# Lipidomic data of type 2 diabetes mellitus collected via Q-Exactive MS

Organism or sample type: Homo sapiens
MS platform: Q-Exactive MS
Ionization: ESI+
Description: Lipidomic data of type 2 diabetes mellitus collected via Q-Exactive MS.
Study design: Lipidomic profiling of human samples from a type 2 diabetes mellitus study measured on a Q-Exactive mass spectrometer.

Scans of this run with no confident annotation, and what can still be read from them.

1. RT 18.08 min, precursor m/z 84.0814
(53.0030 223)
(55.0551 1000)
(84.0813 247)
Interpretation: Best ion formula, uncertain: C5H10N+. Confidence 0.85.
Assigned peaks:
  84.0813 C5H10N+ precursor
  55.0551 C4H7+ (CH3N lost)

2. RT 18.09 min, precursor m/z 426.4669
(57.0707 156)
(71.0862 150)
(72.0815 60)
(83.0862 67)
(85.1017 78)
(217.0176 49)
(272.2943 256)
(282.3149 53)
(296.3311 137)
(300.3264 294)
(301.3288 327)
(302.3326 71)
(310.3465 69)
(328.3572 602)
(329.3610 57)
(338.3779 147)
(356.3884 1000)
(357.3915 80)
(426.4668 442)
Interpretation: Ion C28H60NO+, likely [M+H]+ of C28H59NO; structure open.

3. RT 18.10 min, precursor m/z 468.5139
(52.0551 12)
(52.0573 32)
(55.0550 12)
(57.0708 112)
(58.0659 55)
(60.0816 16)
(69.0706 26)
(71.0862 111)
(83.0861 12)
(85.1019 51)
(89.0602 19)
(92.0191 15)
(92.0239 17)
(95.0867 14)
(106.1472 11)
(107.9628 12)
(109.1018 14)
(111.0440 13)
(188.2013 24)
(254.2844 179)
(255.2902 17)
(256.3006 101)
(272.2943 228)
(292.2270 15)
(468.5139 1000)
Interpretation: Ion formula C31H66NO+; adduct and structure open. Likely class: Organonitrogen compounds. Confidence 0.99.
Assigned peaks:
  468.5139 C31H66NO+ precursor
  256.3006 C17H38N+
  254.2844 C17H36N+
  188.2013 C11H26NO+
  109.1018 C8H13+
  95.0867 C7H11+
  85.1019 C6H13+
  83.0861 C6H11+
  71.0862 C5H11+
  69.0706 C5H9+
  60.0816 C3H10N+
  58.0659 C3H8N+
  57.0708 C4H9+
  55.0550 C4H7+

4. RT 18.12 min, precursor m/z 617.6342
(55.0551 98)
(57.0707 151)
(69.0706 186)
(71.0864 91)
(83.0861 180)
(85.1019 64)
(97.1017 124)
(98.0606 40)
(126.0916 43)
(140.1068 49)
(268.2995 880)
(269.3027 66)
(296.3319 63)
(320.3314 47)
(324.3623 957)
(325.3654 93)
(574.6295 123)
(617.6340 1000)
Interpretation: Best ion formula, uncertain: C41H81N2O+.

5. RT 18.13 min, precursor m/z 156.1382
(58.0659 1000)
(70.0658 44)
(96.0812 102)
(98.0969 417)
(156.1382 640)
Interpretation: [M+H]+ of C9H17NO; best candidate, uncertain: Triacetonamine, CC1(C)CC(=O)CC(C)(C)N1. Confidence 0.66.
Assigned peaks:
  156.1382 C9H18NO+ precursor
  98.0969 C6H12N+ (C3H6O lost)
  96.0812 C6H10N+ (C3H8O lost)
  70.0658 C4H8N+ (C5H10O lost)
  58.0659 C3H8N+ (C6H10O lost)
Ranked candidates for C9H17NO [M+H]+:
  66% Triacetonamine, CC1(C)CC(=O)CC(C)(C)N1
  34% none of these

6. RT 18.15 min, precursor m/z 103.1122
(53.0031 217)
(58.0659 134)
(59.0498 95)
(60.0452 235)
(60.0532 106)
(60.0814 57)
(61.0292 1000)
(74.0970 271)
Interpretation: By mass alone: 74.0970 C4H12N+, 60.0814 C3H10N+.

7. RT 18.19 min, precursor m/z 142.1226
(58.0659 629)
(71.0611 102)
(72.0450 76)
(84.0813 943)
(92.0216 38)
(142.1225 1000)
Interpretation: Ion C8H16NO+, likely [M+H]+ of C8H15NO; structure open. Confidence 0.72.
Assigned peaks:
  142.1225 C8H16NO+ precursor
  84.0813 C5H10N+ (C3H6O lost)
  72.0450 C3H6NO+ (C5H10 lost)
  58.0659 C3H8N+ (C5H8O lost)

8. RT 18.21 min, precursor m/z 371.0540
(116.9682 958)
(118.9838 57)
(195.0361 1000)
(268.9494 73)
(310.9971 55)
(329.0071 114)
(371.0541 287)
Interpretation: Reads as metal adduct ion. Confidence 0.78.

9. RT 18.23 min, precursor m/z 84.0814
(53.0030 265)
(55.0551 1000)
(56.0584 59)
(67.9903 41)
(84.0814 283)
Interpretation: Best ion formula, uncertain: C5H10N+. Confidence 0.85.
Assigned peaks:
  84.0814 C5H10N+ precursor
  55.0551 C4H7+ (CH3N lost)

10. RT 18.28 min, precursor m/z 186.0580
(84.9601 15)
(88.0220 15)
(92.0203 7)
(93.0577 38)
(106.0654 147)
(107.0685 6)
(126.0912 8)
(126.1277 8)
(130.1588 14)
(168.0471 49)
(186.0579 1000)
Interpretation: Best ion formula, uncertain: C8H12NO2S+. Confidence 0.62.
Assigned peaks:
  186.0579 C8H12NO2S+ precursor
  126.0912 C7H12NO+ (COS lost)
  106.0654 C7H8N+ (CH4O2S lost)
  93.0577 C6H7N+•
  88.0220 C3H6NS+ (C5H6O2 lost)

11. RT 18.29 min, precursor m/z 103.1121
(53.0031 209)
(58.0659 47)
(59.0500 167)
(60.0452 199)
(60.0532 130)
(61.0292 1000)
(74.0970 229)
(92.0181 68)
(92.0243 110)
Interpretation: By mass alone: 74.0970 C4H12N+.

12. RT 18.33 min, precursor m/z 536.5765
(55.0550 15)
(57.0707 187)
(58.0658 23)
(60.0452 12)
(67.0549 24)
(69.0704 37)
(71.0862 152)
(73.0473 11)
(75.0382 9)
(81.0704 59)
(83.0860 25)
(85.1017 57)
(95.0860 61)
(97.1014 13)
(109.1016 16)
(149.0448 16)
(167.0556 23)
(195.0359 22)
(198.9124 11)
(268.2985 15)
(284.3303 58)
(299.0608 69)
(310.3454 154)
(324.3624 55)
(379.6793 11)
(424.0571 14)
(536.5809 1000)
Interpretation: Best ion formula, uncertain: C36H74NO+. This scan alone may not settle the call. Confidence 0.90.
Assigned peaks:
  536.5809 C36H74NO+ precursor
  109.1016 C8H13+
  97.1014 C7H13+
  95.0860 C7H11+
  85.1017 C6H13+
  83.0860 C6H11+
  81.0704 C6H9+
  71.0862 C5H11+
  69.0704 C5H9+
  67.0549 C5H7+
  60.0452 C2H6NO+
  58.0658 C3H8N+
  57.0707 C4H9+
  55.0550 C4H7+

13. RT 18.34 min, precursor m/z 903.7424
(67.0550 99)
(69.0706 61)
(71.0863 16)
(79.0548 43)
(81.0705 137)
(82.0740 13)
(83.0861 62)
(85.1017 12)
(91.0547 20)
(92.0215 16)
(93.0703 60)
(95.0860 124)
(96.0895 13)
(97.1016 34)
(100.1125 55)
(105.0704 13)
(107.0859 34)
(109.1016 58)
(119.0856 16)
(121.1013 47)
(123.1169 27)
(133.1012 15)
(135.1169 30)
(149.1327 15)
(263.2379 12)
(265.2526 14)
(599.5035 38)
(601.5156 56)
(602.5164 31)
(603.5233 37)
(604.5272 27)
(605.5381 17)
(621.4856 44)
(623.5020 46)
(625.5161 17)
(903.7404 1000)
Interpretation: Ion C57H100NaO6+, likely [M+Na]+ of C57H100O6; structure open. Confidence 0.89.
Assigned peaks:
  903.7404 C57H100NaO6+ precursor
  623.5020 C39H68NaO4+
  621.4856 C39H66NaO4+
  265.2526 C18H33O+
  263.2379 C18H31O+
  149.1327 C11H17+
  135.1169 C10H15+
  133.1012 C10H13+
  123.1169 C9H15+
  121.1013 C9H13+
  119.0856 C9H11+
  109.1016 C8H13+
  107.0859 C8H11+
  105.0704 C8H9+
  97.1016 C7H13+
  95.0860 C7H11+
  93.0703 C7H9+
  91.0547 C7H7+
  85.1017 C6H13+
  83.0861 C6H11+
  81.0705 C6H9+
  79.0548 C6H7+
  71.0863 C5H11+
  69.0706 C5H9+
  67.0550 C5H7+

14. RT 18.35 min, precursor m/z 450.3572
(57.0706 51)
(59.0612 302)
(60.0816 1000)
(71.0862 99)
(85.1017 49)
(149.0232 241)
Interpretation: Best ion formula, uncertain: C27H48NO4+. Another ion of the same compound would help confirm this. Confidence 0.57.
Assigned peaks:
  149.0232 C8H5O3+
  85.1017 C6H13+
  71.0862 C5H11+
  57.0706 C4H9+

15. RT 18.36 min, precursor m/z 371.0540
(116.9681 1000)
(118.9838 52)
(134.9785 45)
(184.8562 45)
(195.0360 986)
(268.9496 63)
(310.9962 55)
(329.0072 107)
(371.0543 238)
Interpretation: Reads as metal adduct ion. Confidence 0.78.

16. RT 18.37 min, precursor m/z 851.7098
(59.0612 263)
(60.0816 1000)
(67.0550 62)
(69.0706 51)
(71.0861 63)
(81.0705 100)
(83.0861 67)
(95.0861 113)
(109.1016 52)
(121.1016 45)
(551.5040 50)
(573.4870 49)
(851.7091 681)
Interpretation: Best ion formula, uncertain: C53H96NaO6+. Some main peaks are unassigned, so the spectrum may be mixed.
